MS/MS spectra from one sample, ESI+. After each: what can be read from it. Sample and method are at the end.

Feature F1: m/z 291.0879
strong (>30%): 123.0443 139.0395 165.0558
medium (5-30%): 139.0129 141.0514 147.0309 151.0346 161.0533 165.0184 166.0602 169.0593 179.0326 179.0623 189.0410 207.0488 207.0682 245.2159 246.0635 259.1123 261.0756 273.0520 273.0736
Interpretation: Formula: undetermined. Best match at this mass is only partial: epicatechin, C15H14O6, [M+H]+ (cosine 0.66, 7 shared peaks). Retention time: 118 s.

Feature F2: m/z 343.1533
strong (>30%): 163.0770 [C10H11O2+]
medium (5-30%): 105.0331 [C7H5O+] 163.0396 [C9H7O3+] 164.0789 181.0495 [C9H9O4+]
weak (<5%): 104.9951 153.0545 159.0733 162.8566 165.0927 [C10H13O2+] 169.0417 172.0580 175.0765 183.1161 193.0722 201.0459 205.1235 317.1436 324.1653 325.0667 331.2014 341.0052
Interpretation: [M+H]+ of C20H22O5; best candidate, uncertain: Di(propylene glycol) dibenzoate, CC(COCC(C)OC(=O)c1ccccc1)OC(=O)c1ccccc1. This scan alone may not settle the call. Retention time: 121 s.
Ranked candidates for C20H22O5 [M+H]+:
- Di(propylene glycol) dibenzoate, CC(COCC(C)OC(=O)c1ccccc1)OC(=O)c1ccccc1 64%
- 2-(2-benzoyloxypropoxy)propyl benzoate, CC(COC(=O)c1ccccc1)OCC(C)OC(=O)c1ccccc1 7%
- 3-(3-benzoyloxypropoxy)propyl benzoate, O=C(OCCCOCCCOC(=O)c1ccccc1)c1ccccc1 4%
- not listed 25%

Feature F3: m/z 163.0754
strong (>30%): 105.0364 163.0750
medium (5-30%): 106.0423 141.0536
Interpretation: The ion is C10H11O2+. This scan alone may not settle the call. Retention time: 122 s.

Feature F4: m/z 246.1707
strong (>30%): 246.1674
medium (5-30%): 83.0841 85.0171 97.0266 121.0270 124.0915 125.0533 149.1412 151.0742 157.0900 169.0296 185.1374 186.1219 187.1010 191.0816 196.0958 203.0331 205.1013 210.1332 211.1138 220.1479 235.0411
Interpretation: Best ion formula, uncertain: C12H24NO4+. This scan alone may not settle the call. Retention time: 123 s.

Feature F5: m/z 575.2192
strong (>30%): 261.1118 337.1027 [C18H18NaO5+] 338.1023 365.1367 366.1429
medium (5-30%): 234.0777 235.0938 [C11H16NaO4+] 257.0859 [C8H17O9+] 261.0866 [C16H14NaO2+] 262.1218 283.1379 [C11H23O8+] 318.1403 371.1710
weak (<5%): 233.0651 259.0517 265.1447 [C15H21O4+] 274.0703 277.0799 338.0474 365.0294 411.0632 558.2263
Interpretation: Likely formula C31H36O9 ([M+Na]+, ion C31H36NaO9+). Retention time: 124 s.

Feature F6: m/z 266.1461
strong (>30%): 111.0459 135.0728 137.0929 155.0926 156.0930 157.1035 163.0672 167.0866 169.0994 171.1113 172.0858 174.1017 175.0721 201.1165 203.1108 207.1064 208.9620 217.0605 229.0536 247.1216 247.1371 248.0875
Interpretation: Best ion formula, uncertain: C15H21O4+. The selected precursor is its M+1 isotope peak. Retention time: 124 s.

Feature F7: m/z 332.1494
strong (>30%): 149.0588 [C9H9O2+]
medium (5-30%): 104.9551 105.0355 123.1172 [C9H15+] 125.0624 139.0786 148.0637 149.0196 150.0649 163.0575 167.0744 172.1322 185.0654 195.1170 [C15H15+] 247.0062 247.1528 255.0644 [C15H11O4+ (C3H11NO lost)] 272.9538 285.2019
weak (<5%): 142.1242 [C8H16NO+] 285.0745 295.2039
Interpretation: The ion is C18H22NO5+. This scan alone may not settle the call. Retention time: 128 s.

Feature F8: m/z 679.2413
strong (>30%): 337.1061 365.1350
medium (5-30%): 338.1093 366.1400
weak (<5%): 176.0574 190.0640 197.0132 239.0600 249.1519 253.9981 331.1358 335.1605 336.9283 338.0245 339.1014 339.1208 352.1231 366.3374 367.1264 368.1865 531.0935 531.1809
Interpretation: Best ion formula, uncertain: C35H35N8O5S+. This scan alone may not settle the call. Retention time: 128 s.
Ranked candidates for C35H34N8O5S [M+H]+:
- [C-]#[N+]C(=Cc1cc2c(s1)-c1ccc(N(C)CCOC(=O)NCc3ccc(COc4nc(N)nc5nc[nH]c45)cc3)cc1C2(C)C)C(=O)OC 24%
- COC(=O)C(C#N)=Cc1cc2c(s1)-c1ccc(N(C)CCOC(=O)NCc3ccc(COc4nc(N)nc5nc[nH]c45)cc3)cc1C2(C)C 7%
- not listed 69%

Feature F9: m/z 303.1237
strong (>30%): 137.0603 [C8H9O2+]
medium (5-30%): 89.0214 134.0912 136.9932 137.0257 138.0632 145.0765 156.0656 164.0162 168.1271 181.0531 211.0961 [C11H15O4+ (C6H4O lost)] 213.0871 217.0621 235.0487 242.0863 259.0374 273.1141 [C16H17O4+ (CH2O lost)] 274.1099 285.1160 285.1850 303.1225 [C17H19O5+ (precursor)]
Interpretation: Likely formula C17H18O5 ([M+H]+, ion C17H19O5+). This scan alone may not settle the call. Retention time: 128 s.

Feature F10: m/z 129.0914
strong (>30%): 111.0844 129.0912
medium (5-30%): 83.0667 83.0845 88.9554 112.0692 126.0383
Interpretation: Likely formula C7H12O2 ([M+H]+, ion C7H13O2+). Retention time: 129 s.

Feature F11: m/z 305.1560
strong (>30%): 137.0611 [C8H9O2+] 305.1582 [C12H26NaO7+ (precursor)]
medium (5-30%): 138.0662 139.0609 [C4H11O5+] 144.1047
weak (<5%): 115.0696 127.0533 129.0751 137.0187 161.0778 173.0305 177.0281 179.1134 187.0751 191.1749 207.0998 213.0898 257.0649 263.1238 269.1602 [C11H25O7+ (CHNa lost)] 273.1245 283.1161
Interpretation: Likely formula C12H26O7 ([M+Na]+, ion C12H26NaO7+). This ion alone may not settle the call. Retention time: 129 s.

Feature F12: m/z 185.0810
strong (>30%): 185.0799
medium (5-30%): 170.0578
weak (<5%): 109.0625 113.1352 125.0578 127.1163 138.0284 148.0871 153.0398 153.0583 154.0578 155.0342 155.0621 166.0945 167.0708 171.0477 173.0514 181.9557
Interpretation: Likely formula C9H12O4 ([M+H]+, ion C9H13O4+). Retention time: 130 s.

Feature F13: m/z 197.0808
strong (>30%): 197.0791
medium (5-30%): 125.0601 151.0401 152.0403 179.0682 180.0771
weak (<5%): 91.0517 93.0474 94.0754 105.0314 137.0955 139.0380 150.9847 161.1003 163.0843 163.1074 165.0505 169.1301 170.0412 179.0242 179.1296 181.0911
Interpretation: Likely formula C10H12O4 ([M+H]+, ion C10H13O4+). Retention time: 132 s.

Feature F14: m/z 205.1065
strong (>30%): 151.0761 [C9H11O2+ (3 H2O lost)] 169.0835 187.0974 [C9H15O4+ (H2O lost)]
medium (5-30%): 105.0274 106.0378 123.0545 123.0789 [C8H11O+ (CH6O4 lost)] 128.1144 138.9822 141.0920 [C8H13O2+ (CH2O2 + H2O lost)] 159.0810 169.0547 177.0235 179.0075 188.1014 196.9979
weak (<5%): 106.8507
Interpretation: Best ion formula, uncertain: C9H17O5+. This ion alone may not settle the call. Retention time: 133 s.

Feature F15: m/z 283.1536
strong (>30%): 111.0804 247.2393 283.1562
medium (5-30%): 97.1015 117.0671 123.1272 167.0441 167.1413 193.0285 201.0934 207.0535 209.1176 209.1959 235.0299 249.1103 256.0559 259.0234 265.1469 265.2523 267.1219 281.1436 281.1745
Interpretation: Best ion formula, uncertain: C15H23O5+. This scan alone may not settle the call. Some main peaks are unassigned, so the spectrum may be mixed. Retention time: 133 s.

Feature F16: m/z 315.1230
strong (>30%): 149.0598 [C9H9O2+]
medium (5-30%): 150.0656 182.0596 194.0595 197.0818 [C10H13O4+] 209.0805 [C11H13O4+] 227.0926 [C11H15O5+ (C7H4 lost)] 263.0862 281.1051 299.1108
weak (<5%): 91.0412 105.0329 [C7H5O+] 105.9766 167.0697 178.0649 185.0708 195.0617 197.0540 220.0673 221.0854 235.0962 251.0918 [C13H15O5+ (C5H4 lost)]
Interpretation: Tentatively Diethylene glycol dibenzoate, O=C(OCCOCCOC(=O)c1ccccc1)c1ccccc1 or a related isomer (C18H18O5, [M+H]+). This scan alone may not settle the call. Retention time: 134 s.
Ranked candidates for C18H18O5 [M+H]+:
- Diethylene glycol dibenzoate, O=C(OCCOCCOC(=O)c1ccccc1)c1ccccc1 27%
- not listed 73%

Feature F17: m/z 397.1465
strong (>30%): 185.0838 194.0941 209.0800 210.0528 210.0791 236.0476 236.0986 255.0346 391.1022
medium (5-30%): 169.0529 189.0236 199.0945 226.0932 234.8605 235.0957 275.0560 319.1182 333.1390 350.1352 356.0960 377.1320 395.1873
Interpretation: Neutral losses: C6H10O5 to 235.0957. Formula: undetermined. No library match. Retention time: 134 s.

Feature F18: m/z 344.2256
strong (>30%): 163.0741 [C10H11O2+] 327.2009 [C14H31O8+ (NH3 lost)]
medium (5-30%): 89.0613 [C4H9O2+] 133.0852 [C6H13O3+] 164.0776 177.1131 [C8H17O4+] 328.1921 344.2297 [C14H34NO8+ (precursor)]
weak (<5%): 105.0298 123.0856 178.1130 185.0539 185.0720 221.1319 239.1296 240.1526 291.1342 326.1915 327.1330 327.2520 328.1458 329.2069
Interpretation: [M+NH4]+ of C14H30O8, probably heptaethylene glycol, OCCOCCOCCOCCOCCOCCOCCO. Class: Organooxygen compounds. Retention time: 137 s.
Ranked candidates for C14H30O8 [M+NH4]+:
- heptaethylene glycol, OCCOCCOCCOCCOCCOCCOCCO 89%
- not listed 11%

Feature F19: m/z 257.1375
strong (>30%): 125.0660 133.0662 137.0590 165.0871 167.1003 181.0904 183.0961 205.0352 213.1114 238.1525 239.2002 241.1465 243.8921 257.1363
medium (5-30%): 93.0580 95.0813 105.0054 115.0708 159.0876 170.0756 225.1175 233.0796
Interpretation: Best ion formula, uncertain: C13H21O5+. This scan alone may not settle the call. Some main peaks are unassigned, so the spectrum may be mixed. Retention time: 137 s.

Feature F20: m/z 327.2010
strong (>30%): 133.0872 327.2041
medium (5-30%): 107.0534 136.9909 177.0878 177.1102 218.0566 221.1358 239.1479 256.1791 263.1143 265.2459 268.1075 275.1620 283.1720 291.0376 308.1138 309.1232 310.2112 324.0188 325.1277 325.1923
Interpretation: [M+H]+ of C14H30O8; best candidate, uncertain: heptaethylene glycol, OCCOCCOCCOCCOCCOCCOCCO. Retention time: 138 s.

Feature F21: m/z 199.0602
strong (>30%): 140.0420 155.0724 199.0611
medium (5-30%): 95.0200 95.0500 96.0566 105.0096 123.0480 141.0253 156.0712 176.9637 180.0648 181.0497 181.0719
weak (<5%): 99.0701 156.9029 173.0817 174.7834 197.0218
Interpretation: The ion is C9H11O5+. Retention time: 139 s.

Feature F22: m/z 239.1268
strong (>30%): 105.0345 [C7H5O+] 163.0763 [C10H11O2+ (C3H8O2 lost)] 239.1258 [C13H19O4+ (precursor)]
medium (5-30%): 85.1017 [C6H13+] 95.0862 [C7H11+] 111.0833 118.0850 162.9666 163.0441 164.0739 179.1054 [C11H15O2+ (C2H4O2 lost)] 195.1128 212.0952 220.0792 223.0931 230.0070
Interpretation: Likely formula C13H18O4 ([M+H]+, ion C13H19O4+). This scan alone may not settle the call. Retention time: 139 s.
Ranked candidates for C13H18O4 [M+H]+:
- 1-(2-hydroxypropoxy)propan-2-yl benzoate, CC(O)COCC(C)OC(=O)c1ccccc1 30%
- 3-(3-hydroxypropoxy)propyl benzoate, O=C(OCCCOCCCO)c1ccccc1 11%
- 2-(2-hydroxypropoxy)propyl benzoate, CC(O)COC(C)COC(=O)c1ccccc1 5%
- 1-(1-hydroxypropan-2-yloxy)propan-2-yl benzoate, CC(CO)OCC(C)OC(=O)c1ccccc1 5%
- 2-(1-hydroxypropan-2-yloxy)propyl benzoate, CC(CO)OC(C)COC(=O)c1ccccc1 3%
- not listed 46%

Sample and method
Source: Homo sapiens
Mass spectrometer: maXis
Preparation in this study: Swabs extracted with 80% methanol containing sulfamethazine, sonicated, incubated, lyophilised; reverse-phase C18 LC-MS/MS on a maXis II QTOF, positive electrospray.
Sample: extract: 80% methanol; treatment: decomposition of donor body outdoors; material: skin swab; clinical group: deceased; method: reverse phase C18, positive ESI, maXis II
Dataset: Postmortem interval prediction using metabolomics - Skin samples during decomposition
